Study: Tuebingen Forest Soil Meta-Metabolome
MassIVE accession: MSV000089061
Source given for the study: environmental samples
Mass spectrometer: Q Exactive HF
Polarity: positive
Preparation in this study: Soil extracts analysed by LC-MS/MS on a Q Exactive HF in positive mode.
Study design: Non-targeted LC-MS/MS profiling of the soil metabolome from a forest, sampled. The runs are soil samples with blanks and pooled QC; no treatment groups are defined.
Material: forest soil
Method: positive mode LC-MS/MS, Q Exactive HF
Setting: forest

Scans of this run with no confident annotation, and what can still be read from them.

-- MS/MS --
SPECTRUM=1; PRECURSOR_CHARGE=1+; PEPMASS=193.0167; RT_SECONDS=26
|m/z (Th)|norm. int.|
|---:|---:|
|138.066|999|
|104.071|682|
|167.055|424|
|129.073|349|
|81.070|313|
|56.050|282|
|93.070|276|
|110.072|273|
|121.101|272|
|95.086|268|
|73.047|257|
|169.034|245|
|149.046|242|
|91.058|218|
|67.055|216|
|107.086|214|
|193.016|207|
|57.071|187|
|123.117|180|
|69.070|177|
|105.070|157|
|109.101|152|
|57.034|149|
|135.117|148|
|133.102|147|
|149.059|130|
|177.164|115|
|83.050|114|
Reads as inorganic or metal-containing ion. A better scan would help confirm this.

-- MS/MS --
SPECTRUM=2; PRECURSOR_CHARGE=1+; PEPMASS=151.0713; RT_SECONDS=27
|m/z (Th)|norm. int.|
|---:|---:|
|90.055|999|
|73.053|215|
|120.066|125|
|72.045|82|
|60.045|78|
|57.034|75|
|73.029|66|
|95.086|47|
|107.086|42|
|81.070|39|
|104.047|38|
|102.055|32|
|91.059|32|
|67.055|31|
Best ion formula, uncertain: C4H11N2O4+.
Annotated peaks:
90.055 = C3H8NO2+
73.029 = C3H5O2+
72.045 = C3H6NO+
60.045 = C2H6NO+
57.034 = C3H5O+

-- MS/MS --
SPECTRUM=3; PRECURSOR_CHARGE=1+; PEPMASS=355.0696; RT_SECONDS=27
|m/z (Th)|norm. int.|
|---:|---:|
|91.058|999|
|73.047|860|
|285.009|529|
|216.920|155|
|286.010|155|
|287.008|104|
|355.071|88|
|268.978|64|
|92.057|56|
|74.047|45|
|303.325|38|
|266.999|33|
Reads as siloxane background ion.

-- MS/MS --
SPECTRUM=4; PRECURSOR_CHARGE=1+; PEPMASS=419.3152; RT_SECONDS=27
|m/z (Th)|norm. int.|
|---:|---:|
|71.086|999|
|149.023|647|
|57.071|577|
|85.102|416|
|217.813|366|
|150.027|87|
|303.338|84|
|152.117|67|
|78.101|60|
Likely formula C26H42O4 ([M+H]+, ion C26H43O4+). Class: Benzene and substituted derivatives.
Annotated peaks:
149.023 = C8H5O3+
85.102 = C6H13+
71.086 = C5H11+
57.071 = C4H9+
Structure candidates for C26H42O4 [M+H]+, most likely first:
Diisononyl phthalate, CC(C)CCCCCCOC(=O)c1ccccc1C(=O)OCCCCCCC(C)C, p=30%
Bis(3,5,5-trimethylhexyl) phthalate, CC(CCOC(=O)c1ccccc1C(=O)OCCC(C)CC(C)(C)C)CC(C)(C)C, p=5%
bis(2,4-dimethylheptyl) benzene-1,2-dicarboxylate, CCCC(C)CC(C)COC(=O)c1ccccc1C(=O)OCC(C)CC(C)CCC, p=3%
something else, p=62%

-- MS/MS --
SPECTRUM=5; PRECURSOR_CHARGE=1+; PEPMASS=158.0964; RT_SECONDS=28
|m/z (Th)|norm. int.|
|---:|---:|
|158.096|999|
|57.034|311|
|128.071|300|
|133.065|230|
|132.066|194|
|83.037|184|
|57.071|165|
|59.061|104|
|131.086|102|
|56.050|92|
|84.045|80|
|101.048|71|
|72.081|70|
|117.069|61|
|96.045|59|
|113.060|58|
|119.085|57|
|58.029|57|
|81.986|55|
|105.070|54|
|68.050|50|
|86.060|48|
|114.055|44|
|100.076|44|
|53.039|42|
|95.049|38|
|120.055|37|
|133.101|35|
Losses from the precursor: HCN to 131.086. Fragments with one fitting formula: 131.086 C10H11+, 105.070 C8H9+, 68.050 C4H6N+, 57.071 C4H9+, 53.039 C4H5+. Formula: undetermined. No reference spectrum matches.

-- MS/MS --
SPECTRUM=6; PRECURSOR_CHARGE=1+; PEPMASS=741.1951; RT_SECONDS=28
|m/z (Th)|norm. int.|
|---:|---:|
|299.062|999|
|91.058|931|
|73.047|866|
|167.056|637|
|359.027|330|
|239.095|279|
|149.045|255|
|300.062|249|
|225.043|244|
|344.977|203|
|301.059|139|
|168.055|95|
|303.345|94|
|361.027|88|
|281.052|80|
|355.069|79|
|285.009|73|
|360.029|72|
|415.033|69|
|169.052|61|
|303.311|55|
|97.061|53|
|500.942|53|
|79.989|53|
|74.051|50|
Reads as siloxane background ion.

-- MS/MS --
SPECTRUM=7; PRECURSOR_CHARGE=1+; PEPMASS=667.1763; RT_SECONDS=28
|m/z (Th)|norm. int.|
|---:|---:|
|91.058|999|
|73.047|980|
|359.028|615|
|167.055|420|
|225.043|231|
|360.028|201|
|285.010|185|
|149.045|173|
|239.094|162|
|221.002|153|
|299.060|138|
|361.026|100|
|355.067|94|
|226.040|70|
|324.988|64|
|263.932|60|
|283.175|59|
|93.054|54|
Reads as siloxane background ion.

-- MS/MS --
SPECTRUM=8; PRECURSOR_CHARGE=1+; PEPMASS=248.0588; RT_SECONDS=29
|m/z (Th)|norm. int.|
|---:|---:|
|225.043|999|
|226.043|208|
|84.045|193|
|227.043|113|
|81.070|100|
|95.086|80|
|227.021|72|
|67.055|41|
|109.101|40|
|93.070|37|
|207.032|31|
Reads as siloxane background ion.

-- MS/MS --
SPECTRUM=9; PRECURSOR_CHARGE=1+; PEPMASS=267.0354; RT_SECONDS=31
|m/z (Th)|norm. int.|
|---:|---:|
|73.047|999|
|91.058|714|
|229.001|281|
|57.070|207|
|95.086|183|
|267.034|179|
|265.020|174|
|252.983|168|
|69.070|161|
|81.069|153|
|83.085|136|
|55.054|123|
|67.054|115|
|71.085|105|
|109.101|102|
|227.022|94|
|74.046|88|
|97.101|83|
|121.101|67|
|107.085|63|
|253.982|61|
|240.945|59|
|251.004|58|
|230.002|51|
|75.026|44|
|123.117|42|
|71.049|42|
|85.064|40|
Fragments with one fitting formula: 57.070 C4H9+, 55.054 C4H7+. Formula: undetermined. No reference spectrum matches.

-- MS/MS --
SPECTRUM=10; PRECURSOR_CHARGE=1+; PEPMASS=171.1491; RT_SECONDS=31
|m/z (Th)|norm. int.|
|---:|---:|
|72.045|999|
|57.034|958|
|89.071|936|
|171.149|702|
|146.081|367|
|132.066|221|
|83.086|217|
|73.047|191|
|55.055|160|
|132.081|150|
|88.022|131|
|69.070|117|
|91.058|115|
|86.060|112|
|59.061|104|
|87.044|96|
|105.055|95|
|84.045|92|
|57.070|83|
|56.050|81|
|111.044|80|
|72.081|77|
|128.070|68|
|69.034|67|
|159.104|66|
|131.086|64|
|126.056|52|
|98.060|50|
Likely formula C9H18N2O ([M+H]+, ion C9H19N2O+).
Annotated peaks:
171.149 = precursor
98.060 = C5H8NO+
89.071 = C3H9N2O+
86.060 = C4H8NO+
84.045 = C4H6NO+
83.086 = C6H11+
72.081 = C4H10N+
72.045 = C3H6NO+
69.070 = C5H9+
69.034 = C4H5O+
59.061 = C2H7N2+
57.070 = C4H9+
57.034 = C3H5O+
56.050 = C3H6N+
55.055 = C4H7+

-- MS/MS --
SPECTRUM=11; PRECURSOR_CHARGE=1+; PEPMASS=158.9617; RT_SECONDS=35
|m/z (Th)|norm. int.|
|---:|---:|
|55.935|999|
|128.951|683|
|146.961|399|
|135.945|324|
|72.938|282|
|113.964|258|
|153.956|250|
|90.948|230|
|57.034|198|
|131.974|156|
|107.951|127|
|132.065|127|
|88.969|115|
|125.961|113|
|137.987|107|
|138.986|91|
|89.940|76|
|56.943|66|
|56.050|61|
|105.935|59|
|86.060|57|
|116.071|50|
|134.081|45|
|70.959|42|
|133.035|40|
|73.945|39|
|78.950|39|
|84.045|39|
Reads as inorganic or metal-containing ion.

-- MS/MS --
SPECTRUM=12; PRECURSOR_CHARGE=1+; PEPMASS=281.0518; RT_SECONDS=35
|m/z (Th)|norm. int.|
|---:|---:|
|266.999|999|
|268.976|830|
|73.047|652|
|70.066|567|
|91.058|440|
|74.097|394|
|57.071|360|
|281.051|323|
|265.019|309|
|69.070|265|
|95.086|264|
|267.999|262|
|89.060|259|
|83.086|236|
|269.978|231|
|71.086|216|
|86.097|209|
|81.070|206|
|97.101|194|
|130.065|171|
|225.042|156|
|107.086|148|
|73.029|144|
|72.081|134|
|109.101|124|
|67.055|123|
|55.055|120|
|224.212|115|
Likely magnesium adduct ion: MgC8H16NO6Cl+.

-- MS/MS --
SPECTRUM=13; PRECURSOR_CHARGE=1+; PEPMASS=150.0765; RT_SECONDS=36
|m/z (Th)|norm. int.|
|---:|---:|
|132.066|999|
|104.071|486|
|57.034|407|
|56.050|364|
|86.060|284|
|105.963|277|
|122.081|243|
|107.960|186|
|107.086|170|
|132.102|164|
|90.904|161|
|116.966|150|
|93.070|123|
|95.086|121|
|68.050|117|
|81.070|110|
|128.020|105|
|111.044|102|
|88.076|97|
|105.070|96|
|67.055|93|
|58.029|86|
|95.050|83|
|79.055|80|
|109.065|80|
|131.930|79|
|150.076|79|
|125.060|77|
Likely formula C5H11NO4 ([M+H]+, ion C5H12NO4+).
Annotated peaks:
150.076 = precursor
132.066 = C5H10NO3+
122.081 = C4H12NO3+
104.071 = C4H10NO2+
88.076 = C4H10NO+
86.060 = C4H8NO+
68.050 = C4H6N+
58.029 = C2H4NO+
57.034 = C3H5O+
56.050 = C3H6N+

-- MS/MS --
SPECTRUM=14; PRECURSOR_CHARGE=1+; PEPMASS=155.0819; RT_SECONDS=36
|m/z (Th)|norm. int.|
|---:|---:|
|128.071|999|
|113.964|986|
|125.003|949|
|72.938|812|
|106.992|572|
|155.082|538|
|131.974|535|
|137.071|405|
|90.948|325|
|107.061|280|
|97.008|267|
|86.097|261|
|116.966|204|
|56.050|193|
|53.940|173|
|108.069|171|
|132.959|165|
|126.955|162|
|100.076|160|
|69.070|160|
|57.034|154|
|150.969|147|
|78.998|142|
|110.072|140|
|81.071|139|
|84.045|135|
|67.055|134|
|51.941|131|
Losses from the precursor: H2O to 137.071, HCN to 128.071. Fragments with one fitting formula: 128.071 C6H10NO2+, 110.072 C5H8N3+, 107.061 C6H7N2+, 100.076 C5H10NO+, 84.045 C4H6NO+, 69.070 C5H9+, 56.050 C3H6N+. Formula: undetermined. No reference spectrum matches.

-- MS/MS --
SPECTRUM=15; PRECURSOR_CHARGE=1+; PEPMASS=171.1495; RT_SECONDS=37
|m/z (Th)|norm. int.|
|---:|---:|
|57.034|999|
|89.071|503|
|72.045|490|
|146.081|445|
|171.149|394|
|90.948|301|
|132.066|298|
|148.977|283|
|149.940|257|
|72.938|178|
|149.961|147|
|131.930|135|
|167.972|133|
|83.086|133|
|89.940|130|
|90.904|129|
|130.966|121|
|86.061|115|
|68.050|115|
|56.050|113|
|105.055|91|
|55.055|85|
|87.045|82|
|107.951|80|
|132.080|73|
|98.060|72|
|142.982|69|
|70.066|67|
Likely formula C9H18N2O ([M+H]+, ion C9H19N2O+).

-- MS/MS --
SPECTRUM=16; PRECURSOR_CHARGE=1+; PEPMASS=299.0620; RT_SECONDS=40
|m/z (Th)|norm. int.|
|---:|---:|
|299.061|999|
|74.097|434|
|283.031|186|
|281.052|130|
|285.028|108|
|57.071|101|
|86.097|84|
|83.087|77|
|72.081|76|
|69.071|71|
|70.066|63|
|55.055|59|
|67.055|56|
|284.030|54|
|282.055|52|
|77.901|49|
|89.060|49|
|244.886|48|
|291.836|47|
Losses from the precursor: H2O to 281.052. Fragments with one fitting formula: 89.060 C4H9O2+, 86.097 C5H12N+, 74.097 C4H12N+, 70.066 C4H8N+, 69.071 C5H9+, 67.055 C5H7+. Possible markers: 86.097 (leucine or isoleucine immonium). Formula: undetermined. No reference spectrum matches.

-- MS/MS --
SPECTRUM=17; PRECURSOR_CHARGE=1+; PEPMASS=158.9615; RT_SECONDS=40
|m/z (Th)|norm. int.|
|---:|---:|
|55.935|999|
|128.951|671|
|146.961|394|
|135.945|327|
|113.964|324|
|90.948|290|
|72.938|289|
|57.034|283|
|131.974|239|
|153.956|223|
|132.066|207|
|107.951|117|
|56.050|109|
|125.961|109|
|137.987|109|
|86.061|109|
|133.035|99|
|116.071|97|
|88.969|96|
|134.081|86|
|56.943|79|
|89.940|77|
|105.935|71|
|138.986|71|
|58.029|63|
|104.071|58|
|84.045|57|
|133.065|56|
Reads as inorganic or metal-containing ion.

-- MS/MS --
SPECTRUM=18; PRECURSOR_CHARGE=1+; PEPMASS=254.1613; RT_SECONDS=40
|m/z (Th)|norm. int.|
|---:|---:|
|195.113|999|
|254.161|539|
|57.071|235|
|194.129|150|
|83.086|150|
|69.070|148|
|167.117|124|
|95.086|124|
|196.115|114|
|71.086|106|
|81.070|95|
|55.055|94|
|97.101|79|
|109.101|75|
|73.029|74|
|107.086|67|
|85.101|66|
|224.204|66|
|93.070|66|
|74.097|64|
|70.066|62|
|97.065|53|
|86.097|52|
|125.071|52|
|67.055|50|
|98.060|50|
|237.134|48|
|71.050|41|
Likely formula C11H19N5O2 ([M+H]+, ion C11H20N5O2+). Class: Carboxylic acids and derivatives. A better scan would help confirm this.
Annotated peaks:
254.161 = precursor
195.113 = C10H15N2O2+
194.129 = C10H16N3O+
167.117 = C9H15N2O+
125.071 = C6H9N2O+
109.101 = C8H13+
107.086 = C8H11+
98.060 = C5H8NO+
97.101 = C7H13+
97.065 = C6H9O+
95.086 = C7H11+
93.070 = C7H9+
86.097 = C5H12N+
85.101 = C6H13+
83.086 = C6H11+
81.070 = C6H9+
74.097 = C4H12N+
73.029 = C3H5O2+
71.086 = C5H11+
71.050 = C4H7O+
70.066 = C4H8N+
69.070 = C5H9+
67.055 = C5H7+
57.071 = C4H9+
55.055 = C4H7+
Structure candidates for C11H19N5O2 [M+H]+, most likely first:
Verpacamide A, NC(N)=NCCCC1NC(=O)C2CCCN2C1=O, p=48%
something else, p=52%

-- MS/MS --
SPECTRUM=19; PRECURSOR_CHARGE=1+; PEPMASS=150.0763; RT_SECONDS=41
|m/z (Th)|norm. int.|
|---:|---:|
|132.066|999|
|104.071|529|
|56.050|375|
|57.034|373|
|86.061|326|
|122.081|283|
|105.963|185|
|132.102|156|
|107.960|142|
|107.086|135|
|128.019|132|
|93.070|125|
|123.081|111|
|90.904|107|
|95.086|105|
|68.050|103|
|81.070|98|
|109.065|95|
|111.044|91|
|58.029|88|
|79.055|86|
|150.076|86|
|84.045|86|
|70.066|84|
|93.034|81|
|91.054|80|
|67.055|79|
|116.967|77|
Likely formula C5H11NO4 ([M+H]+, ion C5H12NO4+).
Annotated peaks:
150.076 = precursor
132.066 = C5H10NO3+
122.081 = C4H12NO3+
104.071 = C4H10NO2+
86.061 = C4H8NO+
84.045 = C4H6NO+
70.066 = C4H8N+
68.050 = C4H6N+
58.029 = C2H4NO+
57.034 = C3H5O+
56.050 = C3H6N+
